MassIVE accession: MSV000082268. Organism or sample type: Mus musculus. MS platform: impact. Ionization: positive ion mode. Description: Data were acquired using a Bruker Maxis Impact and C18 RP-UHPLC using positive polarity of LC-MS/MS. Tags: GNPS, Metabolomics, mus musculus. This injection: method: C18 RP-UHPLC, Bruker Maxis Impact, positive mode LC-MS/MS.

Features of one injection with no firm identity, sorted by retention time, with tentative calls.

{"title": 1, "precMz": 393.1336, "rtSeconds": 318, "mz_values": [107.0816,119.0834,133.0969,135.1214,137.0161,145.0992,147.1128,159.1119,179.0314,180.0344,205.0475,299.0900,300.0945,337.2536,355.2625,356.2634], "intensity_values": [2,2,2,2,3,2,2,2,100,11,3,14,2,2,9,3], "assignment": ["","","","","","","","","C9H7O4+","","","C17H15O5+ (C6H6O lost)","","","",""]}
Annotation: C23H21O6+; most likely C23H20O6 as [M+H]+. No structure assigned. Likely class: Diarylheptanoids.
Ranked candidates for C23H20O6 [M+H]+: 0.07 COc1cc(O)c(Cc2ccccc2O)c(O)c1C(=O)C=Cc1ccc(O)cc1 | 0.04 COc1cc(O)c(Cc2ccccc2O)c2c1C(=O)CC(c1ccc(O)cc1)O2 (in silico) | 0.04 Methylphelligrin B, COc1cc(O)c2c(c1Cc1ccccc1O)OC(c1ccc(O)cc1)CC2=O | 0.85 not listed

{"title": 2, "precMz": 289.1775, "rtSeconds": 329, "mz_values": [123.0782,135.0795,149.0951,151.0727,152.0763,163.1119,173.0935,175.0721,176.0791,177.0884,189.0874,190.0965,191.1051,192.1093,203.1022,205.1208,215.1057,231.0878], "intensity_values": [15,11,9,94,7,10,15,8,21,32,25,9,100,8,16,11,24,7], "assignment": ["C8H11O+","C9H11O+","C10H13O+","C9H11O2+","","","C12H13O+","C11H11O2+","","C11H13O2+","C12H13O2+","","C12H15O2+ (C6H10O lost)","","","C13H17O2+ (C5H8O lost)","C14H15O2+ (C4H10O lost)",""]}
Annotation: C18H25O3+; most likely C18H24O3 as [M+H]+. No structure assigned.

{"title": 3, "precMz": 307.1891, "rtSeconds": 331, "mz_values": [123.0774,130.9967,151.0731,152.0764,191.1051], "intensity_values": [6,4,100,10,12], "assignment": ["","","C9H11O2+","","C12H15O2+"]}
Annotation: [M+H]+ of C18H26O4; a weak lead is 5'-Carboxy-gamma-chromanol, Cc1c(O)cc2c(c1C)OC(C)(CCCC(C)C(=O)O)CC2 or something close to it.
Ranked candidates for C18H26O4 [M+H]+: 0.36 5'-Carboxy-gamma-chromanol, Cc1c(O)cc2c(c1C)OC(C)(CCCC(C)C(=O)O)CC2 | 0.03 Cc1cc(O)c(C)c2c1OC(C)(CCCC(C)C(=O)O)CC2 (in silico) | 0.61 not listed

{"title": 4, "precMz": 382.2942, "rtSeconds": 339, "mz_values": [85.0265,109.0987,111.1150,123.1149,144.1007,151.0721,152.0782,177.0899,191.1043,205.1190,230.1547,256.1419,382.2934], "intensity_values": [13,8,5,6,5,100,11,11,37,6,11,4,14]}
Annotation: Ion formula C22H40NO4+; adduct and structure open. A better scan would help confirm this. Some main peaks are unassigned, so the spectrum may be mixed.

{"title": 5, "precMz": 405.2985, "rtSeconds": 348, "mz_values": [95.0837,105.0693,107.0838,121.0981,126.0204,133.0978,135.1155,145.0982,147.1144,149.1323,159.1144,161.1301,173.1305,199.1462,213.1611,337.2485,369.2784,370.2807], "intensity_values": [18,21,17,26,20,31,27,19,41,18,74,39,24,17,29,34,100,24], "assignment": ["C7H11+","C8H9+","C8H11+","","","","C10H15+","","C11H15+","C11H17+","C12H15+","C12H17+","C13H17+","C15H19+","C16H21+","C24H33O+ (CH8O3 lost)","",""]}
Annotation: Ion formula C25H41O4+; adduct and structure open. Likely class: Steroids and steroid derivatives.

{"title": 6, "precMz": 429.3179, "rtSeconds": 444, "mz_values": [109.0993,135.0776,137.0939,163.0746,165.0890,166.0928,177.0919,205.1194,206.1245,355.2130,371.1886,373.2281,429.3179], "intensity_values": [1,1,2,1,58,6,1,3,1,1,1,1,100], "assignment": ["","","","","C10H13O2+","","","C13H17O2+","","","","","C24H45O6+ (precursor)"]}
Annotation: Ion formula probably C24H45O6+. A better scan would help confirm this.

{"title": 7, "precMz": 256.2617, "rtSeconds": 468, "mz_values": [88.0749,98.9730,102.0905,116.1070,130.1201,144.1369,186.1876,256.2609], "intensity_values": [8,2,10,3,2,3,2,100], "assignment": ["C4H10NO+","","C5H12NO+","C6H14NO+","C7H16NO+","C8H18NO+","","C16H34NO+ (precursor)"]}
Annotation: Likely Palmitamide, CCCCCCCCCCCCCCCC(N)=O or a close isomer (C16H33NO, [M+H]+). Likely class: Fatty Acyls.
Ranked candidates for C16H33NO [M+H]+: 0.74 Palmitamide, CCCCCCCCCCCCCCCC(N)=O | 0.26 not listed

{"title": 8, "precMz": 338.3404, "rtSeconds": 553, "mz_values": [83.0844,93.0689,95.0843,97.1006,100.0745,109.0996,111.0789,114.0898,121.0990,125.0949,128.1044,135.1149,139.1095,142.1206,149.1307,303.3032,321.3149,338.3405], "intensity_values": [70,45,65,78,51,45,54,60,57,46,46,82,47,45,70,48,53,100], "assignment": ["C6H11+","C7H9+","C7H11+","C7H13+","C5H10NO+","C8H13+","C7H11O+","C6H12NO+","C9H13+","C8H13O+","C7H14NO+","C10H15+","C9H15O+","C8H16NO+","C11H17+","C22H39+ (H2O + NH3 lost)","","C22H44NO+ (precursor)"]}
Annotation: C22H44NO+; most likely C22H43NO as [M+H]+. No structure assigned. Likely class: Fatty Acyls.
